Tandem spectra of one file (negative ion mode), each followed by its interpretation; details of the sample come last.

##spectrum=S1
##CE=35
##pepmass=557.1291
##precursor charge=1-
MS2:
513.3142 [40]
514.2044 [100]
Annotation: Best ion formula, uncertain: C27H25O13-. A better scan would help confirm this. Much of the strong signal is not assigned to this ion. It comes off at 3551 s.

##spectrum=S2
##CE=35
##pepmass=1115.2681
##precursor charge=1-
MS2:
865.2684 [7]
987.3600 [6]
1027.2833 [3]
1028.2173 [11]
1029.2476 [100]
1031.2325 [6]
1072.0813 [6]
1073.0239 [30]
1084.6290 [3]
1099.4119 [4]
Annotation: Best ion formula, uncertain: C54H51O26-. Another ion of the same compound would help confirm this. It comes off at 3557 s.

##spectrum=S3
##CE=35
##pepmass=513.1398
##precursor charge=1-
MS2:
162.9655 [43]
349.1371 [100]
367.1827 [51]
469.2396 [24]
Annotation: The ion is C26H25O11-. A better scan would help confirm this. Much of the strong signal is not assigned to this ion. It comes off at 3551 s.

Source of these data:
Listed for the study as a whole: Petroselinum crispum, blank sample
Acquired on: LTQ-FT (Thermo Fisher Scientific)
Sample: organism: Petroselinum crispum; cultivar: Paramount; tissue: shoot; treatment: cultivation shelf grown, 15N labeled
Dataset: LC-MS analysis of parsley
